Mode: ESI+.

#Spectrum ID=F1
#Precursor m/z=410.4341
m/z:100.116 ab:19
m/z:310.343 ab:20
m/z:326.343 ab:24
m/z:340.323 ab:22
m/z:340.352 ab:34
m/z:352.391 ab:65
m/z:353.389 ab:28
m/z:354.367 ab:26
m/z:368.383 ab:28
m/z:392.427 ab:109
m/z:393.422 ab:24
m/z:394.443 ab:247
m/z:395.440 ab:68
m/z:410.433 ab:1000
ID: Neutral losses: H2O to 392.427. Formula candidates: C27H56NO+ (score 0.51, explains 27%). The first would be C27H55NO as [M+H]+. Under C27H56NO+: main product ions: 392.427 C27H54N+, 326.343 C21H44NO+. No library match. Eluted at 643 s.

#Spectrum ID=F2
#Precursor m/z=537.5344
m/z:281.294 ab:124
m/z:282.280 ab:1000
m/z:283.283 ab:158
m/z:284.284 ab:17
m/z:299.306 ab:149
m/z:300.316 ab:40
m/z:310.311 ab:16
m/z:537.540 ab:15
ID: Tentatively N-[2-(hexadecanoylamino)ethyl]hexadecanamide, CCCCCCCCCCCCCCCC(=O)NCCNC(=O)CCCCCCCCCCCCCCC or a related isomer (C34H68N2O2, [M+H]+). Likely class: Fatty Acyls. Confidence 0.68. Eluted at 622 s.
Chance of each structure for C34H68N2O2 [M+H]+: N-[2-(hexadecanoylamino)ethyl]hexadecanamide, CCCCCCCCCCCCCCCC(=O)NCCNC(=O)CCCCCCCCCCCCCCC (68%); not listed (32%)

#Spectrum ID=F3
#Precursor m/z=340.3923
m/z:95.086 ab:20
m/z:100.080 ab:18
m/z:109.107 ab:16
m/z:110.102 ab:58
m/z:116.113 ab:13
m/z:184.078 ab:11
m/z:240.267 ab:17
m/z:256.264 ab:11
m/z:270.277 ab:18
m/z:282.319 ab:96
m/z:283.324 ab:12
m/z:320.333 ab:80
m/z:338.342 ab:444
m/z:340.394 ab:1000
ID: Best ion formula, uncertain: C23H50N+. This scan alone may not settle the call. Eluted at 542 s.

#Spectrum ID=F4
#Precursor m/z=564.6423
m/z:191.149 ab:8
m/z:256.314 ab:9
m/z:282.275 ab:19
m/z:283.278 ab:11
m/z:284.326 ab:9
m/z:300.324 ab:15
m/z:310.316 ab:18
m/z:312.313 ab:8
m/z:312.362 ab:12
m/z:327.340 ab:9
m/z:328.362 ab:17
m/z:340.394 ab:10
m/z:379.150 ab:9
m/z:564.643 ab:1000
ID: Best ion formula, uncertain: C39H82N+. Eluted at 726 s.

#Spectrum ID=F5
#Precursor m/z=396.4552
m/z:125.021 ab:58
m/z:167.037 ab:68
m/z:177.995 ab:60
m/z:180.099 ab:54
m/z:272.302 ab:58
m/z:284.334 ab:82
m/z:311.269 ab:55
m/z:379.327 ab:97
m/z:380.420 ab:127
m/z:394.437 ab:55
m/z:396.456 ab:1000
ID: Best ion formula, uncertain: C27H58N+. Eluted at 706 s.

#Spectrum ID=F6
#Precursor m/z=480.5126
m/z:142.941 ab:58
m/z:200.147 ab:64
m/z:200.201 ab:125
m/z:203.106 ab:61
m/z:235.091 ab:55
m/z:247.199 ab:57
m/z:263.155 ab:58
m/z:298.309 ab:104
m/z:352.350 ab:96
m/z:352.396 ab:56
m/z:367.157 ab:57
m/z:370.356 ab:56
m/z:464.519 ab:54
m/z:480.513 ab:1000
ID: Main product ions: 352.396 C24H50N+, 200.201 C12H26NO+. Best ion formula, uncertain: C32H66NO+. Eluted at 694 s.

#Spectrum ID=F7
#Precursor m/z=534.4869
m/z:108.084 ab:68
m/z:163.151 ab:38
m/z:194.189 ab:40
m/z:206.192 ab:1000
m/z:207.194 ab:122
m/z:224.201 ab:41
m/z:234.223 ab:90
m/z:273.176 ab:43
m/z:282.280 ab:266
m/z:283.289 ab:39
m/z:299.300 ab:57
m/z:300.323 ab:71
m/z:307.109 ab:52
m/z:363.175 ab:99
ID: Main product ions: 282.280 C18H36NO+, 206.192 C14H24N+. C34H64NO3+; most likely C34H63NO3 as [M+H]+. No structure assigned. Confidence 0.91. Eluted at 557 s.

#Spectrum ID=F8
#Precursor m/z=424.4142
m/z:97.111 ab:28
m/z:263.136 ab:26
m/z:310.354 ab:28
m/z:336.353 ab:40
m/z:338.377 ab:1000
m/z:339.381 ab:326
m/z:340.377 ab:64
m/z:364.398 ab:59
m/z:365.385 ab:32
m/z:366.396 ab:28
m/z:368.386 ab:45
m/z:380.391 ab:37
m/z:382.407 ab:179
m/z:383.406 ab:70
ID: Neutral losses: C2H2O to 382.407. Best ion formula, uncertain: C27H54NO2+. This scan alone may not settle the call. Eluted at 637 s.

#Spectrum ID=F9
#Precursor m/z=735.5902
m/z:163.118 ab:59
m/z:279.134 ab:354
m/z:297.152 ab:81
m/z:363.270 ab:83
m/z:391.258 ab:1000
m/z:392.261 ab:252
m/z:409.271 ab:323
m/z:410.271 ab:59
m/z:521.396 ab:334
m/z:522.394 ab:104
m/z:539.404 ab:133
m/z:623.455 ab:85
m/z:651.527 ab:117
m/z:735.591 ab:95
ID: Best ion formula, uncertain: C43H79N2O7+. Confidence 0.59. Eluted at 580 s.

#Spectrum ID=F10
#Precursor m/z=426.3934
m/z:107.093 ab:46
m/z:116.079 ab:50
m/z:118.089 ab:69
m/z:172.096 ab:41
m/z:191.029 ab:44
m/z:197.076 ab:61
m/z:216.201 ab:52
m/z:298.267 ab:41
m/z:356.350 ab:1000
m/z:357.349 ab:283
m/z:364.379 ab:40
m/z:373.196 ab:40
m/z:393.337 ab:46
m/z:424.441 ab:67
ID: Best ion formula, uncertain: C26H52NO3+. This scan alone may not settle the call. Eluted at 572 s.

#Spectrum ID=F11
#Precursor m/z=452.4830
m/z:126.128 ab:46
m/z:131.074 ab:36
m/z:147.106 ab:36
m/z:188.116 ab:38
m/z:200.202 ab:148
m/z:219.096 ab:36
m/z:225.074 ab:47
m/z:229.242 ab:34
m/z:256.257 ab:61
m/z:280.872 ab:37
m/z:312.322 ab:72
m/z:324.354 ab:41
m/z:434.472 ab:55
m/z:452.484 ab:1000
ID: Best ion formula, uncertain: C30H62NO+. This scan alone may not settle the call. Eluted at 636 s.

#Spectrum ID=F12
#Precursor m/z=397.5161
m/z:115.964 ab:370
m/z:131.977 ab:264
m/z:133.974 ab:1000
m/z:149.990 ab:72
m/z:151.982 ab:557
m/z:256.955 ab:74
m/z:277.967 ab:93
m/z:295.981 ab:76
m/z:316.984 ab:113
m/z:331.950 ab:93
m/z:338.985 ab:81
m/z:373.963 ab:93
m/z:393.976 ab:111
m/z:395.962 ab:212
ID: Likely inorganic or metal-containing ion. Confidence 0.80. Eluted at 764 s.

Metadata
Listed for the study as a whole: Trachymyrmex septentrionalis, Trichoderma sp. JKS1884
Acquired on: maXis
Time: day 4
Treatment: PBS control
Material: ants
Extract: dichloromethane:methanol 2:1
Data set: Trachymyrmex septentrionalis fungus garden - time-course colonization with JKS1884
